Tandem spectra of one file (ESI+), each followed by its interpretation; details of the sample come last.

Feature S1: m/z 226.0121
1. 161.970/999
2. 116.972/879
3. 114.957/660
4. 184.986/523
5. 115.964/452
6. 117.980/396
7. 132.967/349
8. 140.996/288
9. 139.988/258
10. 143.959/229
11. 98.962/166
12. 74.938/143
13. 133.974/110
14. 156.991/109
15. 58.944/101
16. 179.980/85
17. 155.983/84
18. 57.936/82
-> Reads as inorganic or metal-containing ion. Retention time: 12.8 min.

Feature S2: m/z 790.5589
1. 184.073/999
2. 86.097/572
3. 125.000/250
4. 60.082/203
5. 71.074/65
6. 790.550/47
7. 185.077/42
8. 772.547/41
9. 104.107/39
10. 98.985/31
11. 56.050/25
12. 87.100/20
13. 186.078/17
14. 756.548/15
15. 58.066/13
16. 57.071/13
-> A weak lead: PC 34:2;O2, C42H80NO10P, [M+H]+. Retention time: 12.8 min.

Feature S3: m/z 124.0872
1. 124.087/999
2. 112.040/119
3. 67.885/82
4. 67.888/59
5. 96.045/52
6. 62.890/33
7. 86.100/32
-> Best ion formula, uncertain: C6H10N3+. A better scan would help confirm this. Retention time: 12.9 min.

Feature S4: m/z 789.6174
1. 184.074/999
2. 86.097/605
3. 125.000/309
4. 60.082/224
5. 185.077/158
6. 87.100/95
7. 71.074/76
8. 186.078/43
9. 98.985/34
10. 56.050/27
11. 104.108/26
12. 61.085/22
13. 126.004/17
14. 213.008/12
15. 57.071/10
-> Not annotated. Retention time: 12.9 min.

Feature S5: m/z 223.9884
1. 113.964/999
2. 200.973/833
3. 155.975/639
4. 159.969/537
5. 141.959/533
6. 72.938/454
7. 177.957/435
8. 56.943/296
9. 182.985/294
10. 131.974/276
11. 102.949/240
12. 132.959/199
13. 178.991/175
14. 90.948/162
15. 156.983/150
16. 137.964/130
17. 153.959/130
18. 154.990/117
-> Reads as inorganic or metal-containing ion. Retention time: 12.7 min.

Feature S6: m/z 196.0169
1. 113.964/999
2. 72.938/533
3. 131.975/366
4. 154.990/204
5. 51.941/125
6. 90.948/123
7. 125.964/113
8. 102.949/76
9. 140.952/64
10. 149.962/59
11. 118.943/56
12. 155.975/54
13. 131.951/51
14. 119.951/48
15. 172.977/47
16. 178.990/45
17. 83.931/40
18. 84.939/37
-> Reads as inorganic or metal-containing ion. Retention time: 12.8 min.

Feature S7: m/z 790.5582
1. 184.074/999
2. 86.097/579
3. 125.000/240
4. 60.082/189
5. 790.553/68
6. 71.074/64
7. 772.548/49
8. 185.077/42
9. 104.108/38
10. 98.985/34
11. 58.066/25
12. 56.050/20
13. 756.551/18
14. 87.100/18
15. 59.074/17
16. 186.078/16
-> A weak lead: PC 34:2;O2, C42H80NO10P, [M+H]+. Retention time: 12.9 min.

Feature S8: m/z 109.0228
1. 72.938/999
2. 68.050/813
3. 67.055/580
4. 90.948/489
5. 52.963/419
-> Reads as inorganic or metal-containing ion. A better scan would help confirm this. Retention time: 12.9 min.

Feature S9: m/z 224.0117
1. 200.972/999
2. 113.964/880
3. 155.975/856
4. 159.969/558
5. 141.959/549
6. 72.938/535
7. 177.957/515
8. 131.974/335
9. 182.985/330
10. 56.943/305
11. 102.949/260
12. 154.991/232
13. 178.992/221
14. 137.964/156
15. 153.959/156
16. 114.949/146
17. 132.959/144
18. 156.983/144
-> Reads as inorganic or metal-containing ion. Retention time: 12.8 min.

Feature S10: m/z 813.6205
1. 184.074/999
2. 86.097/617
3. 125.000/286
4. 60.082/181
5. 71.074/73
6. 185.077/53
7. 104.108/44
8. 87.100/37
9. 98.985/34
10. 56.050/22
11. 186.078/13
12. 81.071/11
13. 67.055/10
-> Unassigned. Retention time: 12.8 min.

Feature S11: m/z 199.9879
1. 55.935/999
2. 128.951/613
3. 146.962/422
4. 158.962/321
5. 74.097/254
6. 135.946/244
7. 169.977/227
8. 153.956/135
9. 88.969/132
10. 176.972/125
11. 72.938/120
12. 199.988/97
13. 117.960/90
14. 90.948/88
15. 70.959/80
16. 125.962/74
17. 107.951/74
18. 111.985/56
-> Reads as inorganic or metal-containing ion. Retention time: 12.8 min.

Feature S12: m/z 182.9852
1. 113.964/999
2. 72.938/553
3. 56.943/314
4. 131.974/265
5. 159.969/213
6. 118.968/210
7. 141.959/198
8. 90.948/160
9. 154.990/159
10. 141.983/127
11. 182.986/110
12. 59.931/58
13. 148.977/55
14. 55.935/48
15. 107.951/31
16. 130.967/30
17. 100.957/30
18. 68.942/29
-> Reads as inorganic or metal-containing ion. Retention time: 12.9 min.

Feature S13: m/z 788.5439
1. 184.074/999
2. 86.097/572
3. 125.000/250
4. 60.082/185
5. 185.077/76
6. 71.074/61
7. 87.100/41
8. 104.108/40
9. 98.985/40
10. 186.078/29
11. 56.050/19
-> Likely the lipid PS 36:2 (C42H78NO10P, [M+H]+). Retention time: 12.9 min.

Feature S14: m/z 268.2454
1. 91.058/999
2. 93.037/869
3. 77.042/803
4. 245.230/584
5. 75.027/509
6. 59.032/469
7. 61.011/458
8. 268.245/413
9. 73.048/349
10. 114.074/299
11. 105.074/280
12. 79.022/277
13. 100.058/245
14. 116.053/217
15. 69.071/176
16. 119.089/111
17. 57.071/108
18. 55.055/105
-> No annotation. Retention time: 12.9 min.

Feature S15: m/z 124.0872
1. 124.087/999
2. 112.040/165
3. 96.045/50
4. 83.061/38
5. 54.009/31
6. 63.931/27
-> Best ion formula, uncertain: C6H10N3+. A better scan would help confirm this. Retention time: 12.8 min.

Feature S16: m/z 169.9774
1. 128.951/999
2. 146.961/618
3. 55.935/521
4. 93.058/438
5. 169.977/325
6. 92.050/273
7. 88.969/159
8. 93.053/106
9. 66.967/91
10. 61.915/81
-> Reads as inorganic or metal-containing ion. Retention time: 12.8 min.

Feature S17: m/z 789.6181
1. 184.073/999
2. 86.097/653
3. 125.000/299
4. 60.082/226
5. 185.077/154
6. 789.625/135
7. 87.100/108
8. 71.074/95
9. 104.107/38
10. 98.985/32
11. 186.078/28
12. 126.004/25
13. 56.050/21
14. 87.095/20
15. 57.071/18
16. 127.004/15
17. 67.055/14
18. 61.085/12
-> A weak lead: PC 36:1, C44H86NO8P, [M+H]+. The selected precursor is its M+1 isotope peak. Retention time: 12.8 min.

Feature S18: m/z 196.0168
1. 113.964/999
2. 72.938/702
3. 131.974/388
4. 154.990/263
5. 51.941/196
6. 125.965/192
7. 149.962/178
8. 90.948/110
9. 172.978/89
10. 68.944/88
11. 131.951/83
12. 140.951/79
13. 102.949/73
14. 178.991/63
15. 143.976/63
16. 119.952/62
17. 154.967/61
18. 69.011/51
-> Reads as inorganic or metal-containing ion. Retention time: 12.9 min.

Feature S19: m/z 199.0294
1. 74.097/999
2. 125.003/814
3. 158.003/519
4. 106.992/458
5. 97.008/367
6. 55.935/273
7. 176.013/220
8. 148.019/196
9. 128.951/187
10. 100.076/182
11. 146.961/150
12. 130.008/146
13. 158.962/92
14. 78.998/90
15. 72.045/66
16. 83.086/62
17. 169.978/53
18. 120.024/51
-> No confident match or formula. Retention time: 12.9 min.

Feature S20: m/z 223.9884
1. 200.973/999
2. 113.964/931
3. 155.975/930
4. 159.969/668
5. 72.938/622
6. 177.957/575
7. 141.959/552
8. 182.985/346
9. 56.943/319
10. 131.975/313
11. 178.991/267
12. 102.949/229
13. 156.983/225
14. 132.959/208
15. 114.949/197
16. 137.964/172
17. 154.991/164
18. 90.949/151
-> Reads as inorganic or metal-containing ion. Retention time: 12.8 min.

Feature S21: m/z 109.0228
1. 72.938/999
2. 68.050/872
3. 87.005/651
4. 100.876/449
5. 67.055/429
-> Reads as inorganic or metal-containing ion. A better scan would help confirm this. Retention time: 12.8 min.

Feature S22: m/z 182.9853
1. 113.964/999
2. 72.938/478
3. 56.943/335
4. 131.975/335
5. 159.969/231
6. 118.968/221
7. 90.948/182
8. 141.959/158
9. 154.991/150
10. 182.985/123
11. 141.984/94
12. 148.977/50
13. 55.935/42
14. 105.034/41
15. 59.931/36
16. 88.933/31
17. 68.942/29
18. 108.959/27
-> Reads as inorganic or metal-containing ion. Retention time: 12.8 min.

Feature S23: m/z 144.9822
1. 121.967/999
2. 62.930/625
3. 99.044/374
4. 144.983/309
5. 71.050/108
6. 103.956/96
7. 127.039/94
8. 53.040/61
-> Reads as inorganic or metal-containing ion. A better scan would help confirm this. Retention time: 12.8 min.

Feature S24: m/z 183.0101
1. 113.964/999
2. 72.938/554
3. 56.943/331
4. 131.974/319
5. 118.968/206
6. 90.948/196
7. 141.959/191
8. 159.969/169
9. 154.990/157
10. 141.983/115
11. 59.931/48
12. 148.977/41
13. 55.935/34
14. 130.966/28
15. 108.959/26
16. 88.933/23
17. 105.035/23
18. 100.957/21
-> Reads as inorganic or metal-containing ion. Retention time: 12.8 min.

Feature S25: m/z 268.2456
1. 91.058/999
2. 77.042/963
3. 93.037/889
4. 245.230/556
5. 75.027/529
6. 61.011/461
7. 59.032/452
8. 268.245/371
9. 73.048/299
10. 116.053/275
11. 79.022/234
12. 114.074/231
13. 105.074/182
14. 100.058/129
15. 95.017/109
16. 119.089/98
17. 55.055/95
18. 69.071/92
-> No confident match or formula. Retention time: 12.8 min.

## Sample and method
Source: Mus musculus
MS platform: Q Exactive
Preparation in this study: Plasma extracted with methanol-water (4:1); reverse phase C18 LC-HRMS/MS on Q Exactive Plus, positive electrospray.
Strain: C57Bl/6j
Material: blood plasma
Extract: methanol-water (4:1)
Method: C18 positive, Q Exactive Plus
Treatment: control diet
Health: healthy
Study: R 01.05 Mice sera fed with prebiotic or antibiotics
